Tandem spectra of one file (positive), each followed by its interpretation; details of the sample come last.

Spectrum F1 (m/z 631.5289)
305.2479;999, 629.5500;559, 323.2585;266 <C20H35O3+>, 149.1319;250, 147.1171;212 <C11H15+>
161.1311;200, 306.2523;182, 153.1257;176, 291.2669;171 <C20H35O+>, 345.2418;169 <C22H33O3+>
433.2587;148, 163.1469;147, 217.1440;136 <C11H21O4+>, 287.2372;135 <C20H31O+>, 277.2538;130
165.1253;123, 307.2622;112 <C20H35O2+>, 175.1466;108
Interpretation: Best ion formula, uncertain: C40H71O5+. Estimated probability 0.64. Retention time: 6.2 min.
Candidates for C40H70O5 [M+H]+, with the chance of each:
- CCCCCC=CCC=CCCCCCCCCCC(=O)OOOC(=O)CCCCCCCCCC=CCC=CCCCCC 0.07
- none of these 0.93

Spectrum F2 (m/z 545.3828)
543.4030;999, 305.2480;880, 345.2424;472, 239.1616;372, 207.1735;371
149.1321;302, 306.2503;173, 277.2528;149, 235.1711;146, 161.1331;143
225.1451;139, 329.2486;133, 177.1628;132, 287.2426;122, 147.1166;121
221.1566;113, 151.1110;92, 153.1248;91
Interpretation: Low-mass fragments fit 147.1166 C11H15+. No formula scored well. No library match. Retention time: 5.9 min.

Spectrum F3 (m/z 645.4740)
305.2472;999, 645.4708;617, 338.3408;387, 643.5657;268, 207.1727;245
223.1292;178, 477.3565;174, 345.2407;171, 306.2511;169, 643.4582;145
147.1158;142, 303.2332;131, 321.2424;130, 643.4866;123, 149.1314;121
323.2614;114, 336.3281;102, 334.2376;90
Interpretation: Low-mass fragments fit 147.1158 C11H15+. No formula scored well. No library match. Retention time: 6.1 min.

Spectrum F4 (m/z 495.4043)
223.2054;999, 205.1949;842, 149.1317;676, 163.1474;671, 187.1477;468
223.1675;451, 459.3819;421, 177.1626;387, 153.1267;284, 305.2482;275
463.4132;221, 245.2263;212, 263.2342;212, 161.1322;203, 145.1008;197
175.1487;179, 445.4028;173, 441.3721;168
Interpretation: Precursor loses 2 H2O to 459.3819, 3 H2O to 441.3721. Formula candidates: C30H55O5+ (score 0.77, explains 78%). Assuming C30H55O5+: assigned ions: 459.3819 C30H51O3+, 441.3721 C30H49O2+, 245.2263 C18H29+, 223.2054 C15H27O+, 205.1949 C15H25+, 187.1477 C14H19+, 177.1626 C13H21+, 175.1487 C13H19+, 153.1267 C10H17O+, 145.1008 C11H13+. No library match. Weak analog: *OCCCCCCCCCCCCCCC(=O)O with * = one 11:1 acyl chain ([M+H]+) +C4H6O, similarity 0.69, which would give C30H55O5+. Retention time: 5.6 min.

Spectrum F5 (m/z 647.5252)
611.5043;999 <C40H67O4+>, 339.2694;690, 593.4912;455 <C40H65O3+>, 612.5079;451, 321.2573;438 <C24H33+>
201.1632;406 <C15H21+>, 215.1789;270 <C16H23+>, 147.1161;252 <C11H15+>, 161.1316;232, 175.1473;208 <C13H19+>
594.4968;168, 340.2717;155, 149.1321;150, 357.2775;144 <C24H37O2+>, 338.3402;135
189.1629;130 <C14H21+>, 613.5150;130, 305.2463;124
Interpretation: C40H71O6+; most likely C40H70O6 as [M+H]+. No structure assigned. Estimated probability 0.82. Retention time: 5.8 min.
Candidates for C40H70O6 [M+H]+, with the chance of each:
- CC(CCC(=O)OCCCCCCCCCCCCCCCC(=O)O)C1CCC2C3C(O)CC4CC(O)CCC4(C)C3CCC12C (in silico) 0.07
- CC(CCC(=O)OCCCCCCCCCCCCCCCC(=O)O)C1CCC2C3CC(O)C4CC(O)CCC4(C)C3CCC12C (in silico) 0.04
- CC(CCC(=O)OCCCCCCCCCCCCCCCC(=O)O)C1CCC2C3CCC4CC(O)CCC4(C)C3CC(O)C12C (in silico) 0.04
- none of these 0.85

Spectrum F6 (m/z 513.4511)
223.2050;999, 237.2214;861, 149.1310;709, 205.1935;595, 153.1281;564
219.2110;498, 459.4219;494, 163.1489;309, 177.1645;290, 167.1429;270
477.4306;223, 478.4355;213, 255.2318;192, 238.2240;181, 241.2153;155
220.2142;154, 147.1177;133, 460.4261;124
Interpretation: Best ion formula, uncertain: C31H61O5+. This scan alone may not settle the call. Retention time: 5.8 min.

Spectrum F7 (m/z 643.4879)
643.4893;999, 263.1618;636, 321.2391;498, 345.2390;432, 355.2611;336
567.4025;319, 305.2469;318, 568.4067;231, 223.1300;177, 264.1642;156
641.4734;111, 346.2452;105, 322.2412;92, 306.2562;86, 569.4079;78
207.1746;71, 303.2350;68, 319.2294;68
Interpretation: No formula scored well. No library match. Retention time: 6.0 min.

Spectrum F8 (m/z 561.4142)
561.4106;999 <precursor>, 419.3135;615 <C26H43O4+>, 305.2474;219, 319.2247;214 <C20H31O3+>, 221.1534;183 <C14H21O2+>
420.3130;178, 223.1295;110, 558.4391;102, 345.2399;97, 377.2670;94 <C23H37O4+>
197.1155;85, 207.1727;79, 237.1554;79, 559.3944;76, 149.1313;73
301.2147;72 <C20H29O2+>, 255.1666;66, 559.4379;66
Interpretation: Best ion formula, uncertain: C34H57O6+. Estimated probability 0.88. Retention time: 5.9 min.

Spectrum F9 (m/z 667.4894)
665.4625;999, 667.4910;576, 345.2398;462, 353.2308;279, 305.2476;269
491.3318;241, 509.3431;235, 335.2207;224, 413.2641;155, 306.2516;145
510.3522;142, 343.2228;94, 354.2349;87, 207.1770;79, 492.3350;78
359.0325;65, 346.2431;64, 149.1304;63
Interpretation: Likely siloxane background ion. This scan alone may not settle the call. Estimated probability 0.93. Retention time: 6.0 min.

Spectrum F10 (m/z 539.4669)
503.4465;999 <C33H59O3+>, 263.2361;901 <C18H31O+>, 485.4356;899 <C33H57O2+>, 345.2392;717, 149.1317;424
504.4495;417, 245.2272;383, 161.1321;350, 223.2058;295 <C15H27O+>, 147.1168;285 <C11H15+>
486.4379;242, 205.1952;233 <C15H25+>, 163.1470;199, 261.2221;178, 175.1461;166
264.2426;162, 151.1474;129 <C11H19+>, 305.2464;128
Interpretation: Best ion formula, uncertain: C33H63O5+. This scan alone may not settle the call. Estimated probability 0.77. Retention time: 6.0 min.

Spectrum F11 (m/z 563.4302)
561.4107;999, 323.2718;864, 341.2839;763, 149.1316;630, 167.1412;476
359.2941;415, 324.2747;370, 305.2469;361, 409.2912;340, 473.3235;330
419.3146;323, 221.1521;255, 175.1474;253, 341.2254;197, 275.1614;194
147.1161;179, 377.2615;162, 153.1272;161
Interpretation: Low-mass fragments fit 153.1272 C10H17O+, 147.1161 C11H15+. No formula scored well. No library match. Retention time: 5.8 min.

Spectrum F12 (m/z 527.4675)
237.2215;999 <C16H29O+>, 219.2106;513 <C16H27+>, 149.1308;275, 163.1487;209, 324.3254;198
473.4339;197 <C32H57O2+>, 153.1265;178 <C10H17O+>, 238.2240;167, 167.1431;133 <C11H19O+>, 255.2312;130 <C16H31O2+>
325.3296;113, 181.1577;106 <C12H21O+>, 491.4471;100 <C32H59O3+>, 220.2159;96, 177.1620;95
474.4390;80, 195.1764;65, 157.1228;60 <C9H17O2+>
Interpretation: C32H63O5+; most likely C32H62O5 as [M+H]+. No structure assigned. Estimated probability 0.74. Retention time: 6.1 min.

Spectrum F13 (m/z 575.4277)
575.4279;999 <precursor>, 419.3135;528 <C26H43O4+>, 420.3164;138, 305.2470;118, 223.1309;96
286.2394;81, 341.2831;69 <C24H37O+>, 323.2733;68 <C24H35+>, 221.1554;62, 379.2478;61 <C22H35O5+>
345.2393;60, 573.4059;56, 149.1332;55, 319.2258;52 <C20H31O3+>, 163.1485;52
161.1333;44, 543.4018;38 <C34H55O5+>, 211.1295;37
Interpretation: Ion formula C35H59O6+; adduct and structure open. This scan alone may not settle the call. Estimated probability 0.90. Retention time: 6.1 min.

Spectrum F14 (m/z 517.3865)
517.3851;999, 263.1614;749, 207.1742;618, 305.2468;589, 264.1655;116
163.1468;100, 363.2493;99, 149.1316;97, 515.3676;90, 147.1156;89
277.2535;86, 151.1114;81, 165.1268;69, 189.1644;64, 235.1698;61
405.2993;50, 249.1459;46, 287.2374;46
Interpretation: Low-mass fragments fit 151.1114 C10H15O+. No formula scored well. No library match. Retention time: 6.0 min.

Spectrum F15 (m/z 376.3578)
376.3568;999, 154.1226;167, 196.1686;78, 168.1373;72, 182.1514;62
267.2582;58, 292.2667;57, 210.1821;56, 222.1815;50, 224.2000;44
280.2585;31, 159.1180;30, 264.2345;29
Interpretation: Ion formula C25H46NO+; adduct and structure open. Retention time: 6.0 min.

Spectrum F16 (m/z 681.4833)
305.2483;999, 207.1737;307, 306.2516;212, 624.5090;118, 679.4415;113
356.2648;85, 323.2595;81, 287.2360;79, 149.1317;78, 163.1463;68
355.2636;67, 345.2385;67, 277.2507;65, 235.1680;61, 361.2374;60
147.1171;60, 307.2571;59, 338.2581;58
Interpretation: Low-mass fragments fit 147.1171 C11H15+. Formula candidates: C41H65N2O6+ (score 0.08, explains 75%). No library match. Retention time: 5.9 min.

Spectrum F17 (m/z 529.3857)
529.3875;999 <precursor>, 345.2399;990 <C20H34NaO3+>, 346.2436;235, 305.2469;63, 527.4547;38
303.2332;35, 147.1157;29, 149.1311;29, 347.2470;28, 161.1330;20
153.1257;20, 225.1487;20
Interpretation: Best ion formula, uncertain: C31H54NaO5+. This ion alone may not settle the call. Estimated probability 0.81. Retention time: 5.8 min.

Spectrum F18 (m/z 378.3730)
378.3727;999 <precursor>, 156.1382;481 <C9H18NO+>, 170.1536;475 <C10H20NO+>, 184.1688;455 <C11H22NO+>, 198.1843;303 <C12H24NO+>
212.2011;274 <C13H26NO+>, 226.2153;208 <C14H28NO+>, 240.2312;205 <C15H30NO+>, 268.2629;153 <C17H34NO+>, 254.2472;150 <C16H32NO+>
282.2787;131 <C18H36NO+>, 296.2943;125 <C19H38NO+>, 308.2934;89 <C20H38NO+>, 157.1417;76, 147.1147;72
224.2012;71 <C14H26NO+>, 322.3094;65 <C21H40NO+>, 310.3079;65
Interpretation: Tentatively N-heptyloctadeca-9,12-dienamide, CCCCCC=CCC=CCCCCCCCC(=O)NCCCCCCC or a related isomer (C25H47NO, [M+H]+). Likely class: Fatty Acyls. Estimated probability 0.52. Retention time: 5.8 min.
Candidates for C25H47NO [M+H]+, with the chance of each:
- N-heptyloctadeca-9,12-dienamide, CCCCCC=CCC=CCCCCCCCC(=O)NCCCCCCC 0.23
- amylamine-C20:2, CCCCCC=CCC=CCCCCCCCCCC(=O)NCCCCC 0.11
- none of these 0.66

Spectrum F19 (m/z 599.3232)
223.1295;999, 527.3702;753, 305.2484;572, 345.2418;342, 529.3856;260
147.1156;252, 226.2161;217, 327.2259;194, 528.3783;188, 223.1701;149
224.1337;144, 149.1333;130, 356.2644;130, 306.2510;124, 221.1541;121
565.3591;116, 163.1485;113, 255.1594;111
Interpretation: No formula scored well. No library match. Retention time: 5.7 min.

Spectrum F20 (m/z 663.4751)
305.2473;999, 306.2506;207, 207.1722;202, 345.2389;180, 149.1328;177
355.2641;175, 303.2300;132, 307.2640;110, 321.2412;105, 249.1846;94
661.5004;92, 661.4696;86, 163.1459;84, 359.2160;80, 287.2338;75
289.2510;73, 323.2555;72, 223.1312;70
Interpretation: No formula scored well. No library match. Retention time: 6.2 min.

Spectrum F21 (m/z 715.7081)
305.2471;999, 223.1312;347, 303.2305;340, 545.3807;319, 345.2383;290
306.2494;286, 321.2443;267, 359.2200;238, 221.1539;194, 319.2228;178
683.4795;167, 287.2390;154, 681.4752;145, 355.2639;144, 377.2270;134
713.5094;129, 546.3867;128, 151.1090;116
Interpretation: No formula scored well. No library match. Retention time: 5.8 min.

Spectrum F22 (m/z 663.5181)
355.2636;999 <C24H35O2+>, 609.4884;913 <C40H65O4+>, 337.2528;820 <C24H33O+>, 305.2479;467, 610.4910;462
356.2685;347, 321.2408;329 <C20H33O3+>, 319.2419;291 <C24H31+>, 401.3415;284 <C27H45O2+>, 153.1265;265 <C10H17O+>
661.4663;216, 391.3595;184, 213.1648;184, 207.1750;181 <C14H23O+>, 303.2293;177
241.1955;176 <C18H25+>, 627.4964;165 <C40H67O5+>, 187.1463;164
Interpretation: C40H71O7+; most likely C40H70O7 as [M+H]+. No structure assigned. Estimated probability 0.75. Retention time: 5.6 min.
Candidates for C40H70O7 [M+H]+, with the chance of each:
- CC(CCC(=O)O)C1CCC2C3C(O)CC4CC(O)CC(CCCCCCCCCCCCCCCC(=O)O)C4(C)C3CC(O)C12C 0.13
- CC(CCC(=O)OCCCCCCCCCCCCCCCC(=O)O)C1CCC2C3C(O)CC4CC(O)CCC4(C)C3CC(O)C12C (in silico) 0.05
- none of these 0.82

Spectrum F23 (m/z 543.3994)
543.4017;999 <precursor>, 345.2393;405 <C20H34NaO3+>, 305.2476;110, 207.1733;96 <C14H23O+>, 346.2455;87
504.4513;77, 149.1321;67, 239.1627;66 <C14H23O3+>, 181.0842;60 <C8H14NaO3+>, 486.4369;42
264.2392;40, 163.1463;34, 147.1167;34 <C11H15+>, 306.2491;33, 487.4402;33
245.2244;30, 246.2304;27, 235.1713;27
Interpretation: Best ion formula, uncertain: C32H56NaO5+. This ion alone may not settle the call. Estimated probability 0.80. Retention time: 5.9 min.

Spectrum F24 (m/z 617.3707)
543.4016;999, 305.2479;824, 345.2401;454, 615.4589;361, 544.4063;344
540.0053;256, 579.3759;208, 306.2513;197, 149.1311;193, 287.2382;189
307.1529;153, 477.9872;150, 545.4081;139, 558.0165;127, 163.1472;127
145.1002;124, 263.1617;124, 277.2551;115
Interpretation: Low-mass fragments fit 145.1002 C11H13+. No formula scored well. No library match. Retention time: 6.1 min.

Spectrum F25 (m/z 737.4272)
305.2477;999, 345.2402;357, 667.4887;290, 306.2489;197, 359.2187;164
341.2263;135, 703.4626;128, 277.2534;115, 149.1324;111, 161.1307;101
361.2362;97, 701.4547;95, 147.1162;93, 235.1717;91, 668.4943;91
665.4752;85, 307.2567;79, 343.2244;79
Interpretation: Low-mass fragments fit 147.1162 C11H15+. No formula scored well. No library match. Retention time: 6.2 min.

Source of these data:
MS platform: maXis
Study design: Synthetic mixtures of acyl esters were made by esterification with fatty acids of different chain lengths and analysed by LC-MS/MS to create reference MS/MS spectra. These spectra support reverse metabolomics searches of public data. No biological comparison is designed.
Method: LC-MS/MS, maXis Q-ToF, positive mode
Run type: standard
Material: synthetic acyl ester mixture with fatty acid C20:2
Dataset: Synthetic mixtures of acyl esters
Keywords: acyl esters, lipid
Accession: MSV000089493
